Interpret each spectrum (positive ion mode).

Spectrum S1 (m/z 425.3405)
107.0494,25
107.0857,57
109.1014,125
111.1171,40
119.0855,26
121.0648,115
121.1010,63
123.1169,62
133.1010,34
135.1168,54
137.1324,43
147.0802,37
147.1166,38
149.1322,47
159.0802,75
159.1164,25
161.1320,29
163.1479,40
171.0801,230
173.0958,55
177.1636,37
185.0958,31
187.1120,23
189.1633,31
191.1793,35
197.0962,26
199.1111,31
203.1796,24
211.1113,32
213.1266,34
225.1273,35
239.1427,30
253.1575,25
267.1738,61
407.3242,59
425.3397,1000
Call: Low-mass fragments fit 163.1479 C12H19+, 161.1320 C12H17+, 159.1164 C12H15+, 149.1322 C11H17+, 147.1166 C11H15+, 137.1324 C10H17+, 135.1168 C10H15+, 133.1010 C10H13+, 123.1169 C9H15+, 121.0648 C8H9O+, 119.0855 C9H11+, 111.1171 C8H15+, 109.1014 C8H13+, 107.0857 C8H11+, 107.0494 C7H7O+. Retention 7.9 min.

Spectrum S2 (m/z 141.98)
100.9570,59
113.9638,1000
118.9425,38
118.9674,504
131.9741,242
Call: Reads as inorganic or metal-containing ion. Confidence 0.80. Retention 7.8 min.

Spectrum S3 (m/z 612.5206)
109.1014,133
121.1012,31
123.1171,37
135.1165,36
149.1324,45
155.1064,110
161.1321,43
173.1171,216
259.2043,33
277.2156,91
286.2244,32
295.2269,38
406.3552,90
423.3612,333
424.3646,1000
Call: Low-mass fragments fit 173.1171 C9H17O3+, 155.1064 C9H15O2+, 109.1014 C8H13+. Retention 8.0 min.

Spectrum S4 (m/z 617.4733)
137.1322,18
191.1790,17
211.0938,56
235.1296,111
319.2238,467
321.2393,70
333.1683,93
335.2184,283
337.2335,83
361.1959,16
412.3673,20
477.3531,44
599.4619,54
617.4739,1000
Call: No annotation. Retention 7.8 min.

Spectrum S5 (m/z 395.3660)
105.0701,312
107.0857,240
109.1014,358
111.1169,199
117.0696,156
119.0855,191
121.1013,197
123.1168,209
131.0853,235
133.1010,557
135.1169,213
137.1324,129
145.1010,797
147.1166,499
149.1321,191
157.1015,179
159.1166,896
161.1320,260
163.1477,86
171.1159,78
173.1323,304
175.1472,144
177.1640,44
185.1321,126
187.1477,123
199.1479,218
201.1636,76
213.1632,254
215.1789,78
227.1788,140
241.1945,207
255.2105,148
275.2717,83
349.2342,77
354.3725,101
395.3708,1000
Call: Low-mass fragments fit 173.1323 C13H17+, 163.1477 C12H19+, 161.1320 C12H17+, 159.1166 C12H15+, 157.1015 C12H13+, 149.1321 C11H17+, 147.1166 C11H15+, 145.1010 C11H13+, 137.1324 C10H17+, 135.1169 C10H15+, 133.1010 C10H13+, 131.0853 C10H11+, 123.1168 C9H15+, 119.0855 C9H11+, 117.0696 C9H9+, 111.1169 C8H15+, 109.1014 C8H13+, 107.0857 C8H11+, 105.0701 C8H9+. Retention 7.9 min.

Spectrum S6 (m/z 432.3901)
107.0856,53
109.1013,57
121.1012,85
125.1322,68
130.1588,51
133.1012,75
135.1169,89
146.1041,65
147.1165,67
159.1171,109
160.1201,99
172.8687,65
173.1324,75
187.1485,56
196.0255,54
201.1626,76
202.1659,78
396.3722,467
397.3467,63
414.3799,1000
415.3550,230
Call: Ion formula probably C29H51O2+. The selected precursor is its M+1 isotope peak. Retention 7.9 min.

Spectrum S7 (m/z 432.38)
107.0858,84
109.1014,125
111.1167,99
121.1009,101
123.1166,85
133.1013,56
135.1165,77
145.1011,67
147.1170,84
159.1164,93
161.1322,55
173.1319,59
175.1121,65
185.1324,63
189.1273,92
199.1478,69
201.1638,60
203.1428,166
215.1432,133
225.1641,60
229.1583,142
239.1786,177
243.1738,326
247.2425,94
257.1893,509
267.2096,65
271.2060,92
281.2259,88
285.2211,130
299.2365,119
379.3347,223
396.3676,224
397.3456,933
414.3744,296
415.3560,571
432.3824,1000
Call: Low-mass fragments fit 173.1319 C13H17+, 161.1322 C12H17+, 159.1164 C12H15+, 147.1170 C11H15+, 145.1011 C11H13+, 135.1165 C10H15+, 133.1013 C10H13+, 123.1166 C9H15+, 111.1167 C8H15+, 109.1014 C8H13+, 107.0858 C8H11+. Retention 7.8 min.

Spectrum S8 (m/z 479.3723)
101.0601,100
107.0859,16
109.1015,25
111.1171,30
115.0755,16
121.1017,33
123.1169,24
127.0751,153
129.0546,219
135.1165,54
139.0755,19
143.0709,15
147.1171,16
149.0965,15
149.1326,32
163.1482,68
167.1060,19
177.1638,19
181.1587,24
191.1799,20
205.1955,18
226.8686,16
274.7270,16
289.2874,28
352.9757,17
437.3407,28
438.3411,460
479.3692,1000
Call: Low-mass fragments fit 163.1482 C12H19+, 149.1326 C11H17+, 135.1165 C10H15+, 129.0546 C6H9O3+, 127.0751 C7H11O2+, 123.1169 C9H15+, 111.1171 C8H15+, 109.1015 C8H13+, 101.0601 C5H9O2+. Retention 7.9 min.

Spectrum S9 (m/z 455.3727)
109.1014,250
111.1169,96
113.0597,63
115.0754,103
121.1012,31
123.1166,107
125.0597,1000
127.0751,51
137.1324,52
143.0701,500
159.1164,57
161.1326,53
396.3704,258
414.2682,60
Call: Low-mass fragments fit 161.1326 C12H17+, 159.1164 C12H15+, 143.0701 C7H11O3+, 137.1324 C10H17+, 127.0751 C7H11O2+, 125.0597 C7H9O2+, 123.1166 C9H15+, 115.0754 C6H11O2+, 113.0597 C6H9O2+, 111.1169 C8H15+, 109.1014 C8H13+. Retention 8.0 min.

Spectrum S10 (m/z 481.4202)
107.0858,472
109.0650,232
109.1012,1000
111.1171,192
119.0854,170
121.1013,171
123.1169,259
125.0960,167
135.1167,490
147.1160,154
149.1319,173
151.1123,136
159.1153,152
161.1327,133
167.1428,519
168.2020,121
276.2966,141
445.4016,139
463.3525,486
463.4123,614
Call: Low-mass fragments fit 167.1428 C11H19O+, 161.1327 C12H17+, 149.1319 C11H17+, 135.1167 C10H15+, 125.0960 C8H13O+, 123.1169 C9H15+, 119.0854 C9H11+, 111.1171 C8H15+, 109.1012 C8H13+, 109.0650 C7H9O+, 107.0858 C8H11+. Retention 7.9 min.

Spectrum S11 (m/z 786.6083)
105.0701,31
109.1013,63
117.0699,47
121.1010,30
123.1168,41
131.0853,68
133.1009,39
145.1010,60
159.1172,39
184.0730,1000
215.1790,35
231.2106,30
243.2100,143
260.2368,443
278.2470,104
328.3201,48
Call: Low-mass fragments fit 145.1010 C11H13+, 131.0853 C10H11+, 109.1013 C8H13+. Retention 7.8 min.

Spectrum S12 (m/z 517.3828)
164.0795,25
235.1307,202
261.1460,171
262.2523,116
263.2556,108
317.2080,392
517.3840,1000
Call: Not annotated. Retention 7.9 min.

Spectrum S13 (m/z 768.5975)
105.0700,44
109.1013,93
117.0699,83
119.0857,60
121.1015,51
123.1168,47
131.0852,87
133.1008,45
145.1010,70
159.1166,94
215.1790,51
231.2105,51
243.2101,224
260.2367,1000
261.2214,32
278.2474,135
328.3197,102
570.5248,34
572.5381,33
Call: Low-mass fragments fit 159.1166 C12H15+, 145.1010 C11H13+, 131.0852 C10H11+, 119.0857 C9H11+, 117.0699 C9H9+, 109.1013 C8H13+. Retention 7.8 min.

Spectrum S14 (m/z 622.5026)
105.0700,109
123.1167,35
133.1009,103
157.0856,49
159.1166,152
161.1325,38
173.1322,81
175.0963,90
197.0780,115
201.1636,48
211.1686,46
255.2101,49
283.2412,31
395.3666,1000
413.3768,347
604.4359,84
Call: Low-mass fragments fit 173.1322 C13H17+, 159.1166 C12H15+, 133.1009 C10H13+, 105.0700 C8H9+. Retention 7.9 min.

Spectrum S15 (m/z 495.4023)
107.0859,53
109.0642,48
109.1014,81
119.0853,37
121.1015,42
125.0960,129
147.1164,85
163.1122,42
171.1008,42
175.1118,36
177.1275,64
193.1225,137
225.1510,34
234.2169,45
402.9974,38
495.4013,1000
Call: Low-mass fragments fit 163.1122 C11H15O+, 147.1164 C11H15+, 125.0960 C8H13O+, 119.0853 C9H11+, 109.1014 C8H13+, 107.0859 C8H11+. Retention 7.9 min.

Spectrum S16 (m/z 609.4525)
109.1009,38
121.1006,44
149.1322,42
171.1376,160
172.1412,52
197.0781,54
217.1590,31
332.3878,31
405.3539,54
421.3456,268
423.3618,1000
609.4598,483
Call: Low-mass fragments fit 171.1376 C10H19O2+. Retention 7.9 min.

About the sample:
Organisms in the study include: Homo sapiens, Felis catus
MS platform: qExactive
Study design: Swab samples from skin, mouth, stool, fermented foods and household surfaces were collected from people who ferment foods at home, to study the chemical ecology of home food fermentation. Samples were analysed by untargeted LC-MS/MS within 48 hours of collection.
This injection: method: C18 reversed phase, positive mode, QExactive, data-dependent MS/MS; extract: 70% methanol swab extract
Study: Fermentation Festival Samples GNPS
MassIVE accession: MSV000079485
